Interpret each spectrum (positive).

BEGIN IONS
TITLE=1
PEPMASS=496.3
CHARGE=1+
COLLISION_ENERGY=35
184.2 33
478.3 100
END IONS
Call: Tentative composition C24H51NO7P+. This scan alone may not settle the call. Observed at 43.1 min.

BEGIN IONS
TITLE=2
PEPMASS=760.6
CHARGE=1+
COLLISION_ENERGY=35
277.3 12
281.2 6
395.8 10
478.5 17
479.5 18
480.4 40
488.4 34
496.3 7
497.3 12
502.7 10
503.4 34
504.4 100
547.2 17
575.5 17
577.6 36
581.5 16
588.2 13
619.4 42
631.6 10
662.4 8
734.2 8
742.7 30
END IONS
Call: Tentative composition C42H83NO8P+. Observed at 44.0 min.

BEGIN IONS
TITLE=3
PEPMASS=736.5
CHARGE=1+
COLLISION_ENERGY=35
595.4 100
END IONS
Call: Tentative composition C41H71NO8P+. This scan alone may not settle the call. Estimated probability 0.69. Observed at 44.1 min.

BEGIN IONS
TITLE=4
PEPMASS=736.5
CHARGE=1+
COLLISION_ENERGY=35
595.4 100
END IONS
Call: Tentative composition C41H71NO8P+. This scan alone may not settle the call. Estimated probability 0.69. Observed at 44.1 min.

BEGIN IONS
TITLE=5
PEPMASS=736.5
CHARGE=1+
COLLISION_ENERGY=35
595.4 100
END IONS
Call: Tentative composition C41H71NO8P+. This scan alone may not settle the call. Estimated probability 0.69. Observed at 44.1 min.

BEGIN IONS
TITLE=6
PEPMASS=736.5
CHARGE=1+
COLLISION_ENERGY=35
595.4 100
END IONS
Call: Tentative composition C41H71NO8P+. This scan alone may not settle the call. Observed at 44.2 min.

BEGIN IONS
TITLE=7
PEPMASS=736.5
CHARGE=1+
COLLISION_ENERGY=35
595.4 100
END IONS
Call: Tentative composition C41H71NO8P+. This scan alone may not settle the call. Observed at 44.2 min.

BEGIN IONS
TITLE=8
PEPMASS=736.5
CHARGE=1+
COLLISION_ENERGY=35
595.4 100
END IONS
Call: Tentative composition C41H71NO8P+. This scan alone may not settle the call. Estimated probability 0.69. Observed at 44.2 min.

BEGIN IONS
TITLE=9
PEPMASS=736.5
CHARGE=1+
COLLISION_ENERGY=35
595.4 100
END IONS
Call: Tentative composition C41H71NO8P+. This scan alone may not settle the call. Estimated probability 0.69. Observed at 44.3 min.

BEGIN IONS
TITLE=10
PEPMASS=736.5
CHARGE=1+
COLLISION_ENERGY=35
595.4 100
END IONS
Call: Tentative composition C41H71NO8P+. This scan alone may not settle the call. Observed at 44.3 min.

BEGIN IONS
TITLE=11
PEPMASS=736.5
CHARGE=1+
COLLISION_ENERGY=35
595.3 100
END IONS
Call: Tentative composition C41H71NO8P+. This scan alone may not settle the call. Estimated probability 0.69. Observed at 44.4 min.

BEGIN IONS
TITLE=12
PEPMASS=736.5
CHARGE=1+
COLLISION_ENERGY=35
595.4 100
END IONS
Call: Tentative composition C41H71NO8P+. This scan alone may not settle the call. Estimated probability 0.69. Observed at 44.4 min.

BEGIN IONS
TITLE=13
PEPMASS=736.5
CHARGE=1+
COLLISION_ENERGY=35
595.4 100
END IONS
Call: Tentative composition C41H71NO8P+. This scan alone may not settle the call. Estimated probability 0.69. Observed at 44.4 min.

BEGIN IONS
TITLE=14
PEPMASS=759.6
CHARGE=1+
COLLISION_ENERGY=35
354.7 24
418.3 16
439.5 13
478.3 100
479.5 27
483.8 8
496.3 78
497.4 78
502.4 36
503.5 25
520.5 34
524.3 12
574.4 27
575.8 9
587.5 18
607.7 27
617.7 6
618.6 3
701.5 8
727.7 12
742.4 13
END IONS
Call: Tentative composition C42H81NO8P+. What was isolated is the M+1 isotope of that ion. Estimated probability 0.64. Observed at 45.0 min.

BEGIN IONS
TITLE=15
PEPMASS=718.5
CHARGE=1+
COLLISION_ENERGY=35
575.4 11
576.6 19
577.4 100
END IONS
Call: Tentative composition C39H77NO8P+. This scan alone may not settle the call. Observed at 46.5 min.

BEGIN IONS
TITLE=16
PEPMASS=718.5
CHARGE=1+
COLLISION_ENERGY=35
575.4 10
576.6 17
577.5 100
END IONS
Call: Tentative composition C39H77NO8P+. Estimated probability 0.86. Observed at 46.5 min.

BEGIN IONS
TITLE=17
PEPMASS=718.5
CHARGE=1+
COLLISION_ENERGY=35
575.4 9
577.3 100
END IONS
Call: Tentative composition C39H77NO8P+. This scan alone may not settle the call. Observed at 46.7 min.

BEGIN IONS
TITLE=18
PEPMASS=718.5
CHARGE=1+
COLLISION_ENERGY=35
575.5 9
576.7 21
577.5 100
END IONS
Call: Tentative composition C39H77NO8P+. This scan alone may not settle the call. Estimated probability 0.70. Observed at 46.7 min.

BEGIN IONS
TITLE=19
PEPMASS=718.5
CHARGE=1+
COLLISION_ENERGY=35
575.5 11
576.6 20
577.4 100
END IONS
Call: Tentative composition C39H77NO8P+. This scan alone may not settle the call. Estimated probability 0.70. Observed at 46.8 min.

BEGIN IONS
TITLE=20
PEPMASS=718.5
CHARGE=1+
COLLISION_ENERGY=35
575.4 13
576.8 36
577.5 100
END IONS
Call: Tentative composition C39H77NO8P+. This scan alone may not settle the call. Observed at 46.8 min.

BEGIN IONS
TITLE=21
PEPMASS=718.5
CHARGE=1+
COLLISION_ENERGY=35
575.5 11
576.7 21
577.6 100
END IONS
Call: Tentative composition C39H77NO8P+. This scan alone may not settle the call. Observed at 46.9 min.

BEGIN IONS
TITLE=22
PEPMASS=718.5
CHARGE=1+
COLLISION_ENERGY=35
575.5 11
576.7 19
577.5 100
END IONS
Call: Tentative composition C39H77NO8P+. This scan alone may not settle the call. Observed at 47.0 min.

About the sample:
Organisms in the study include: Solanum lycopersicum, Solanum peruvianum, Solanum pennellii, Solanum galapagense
Mass spectrometer: LTQ-FT (Thermo Fisher Scientific)
Sample metadata: tissue: fruit; cultivar: LA1777; organism: Solanum habrochaites
Dataset: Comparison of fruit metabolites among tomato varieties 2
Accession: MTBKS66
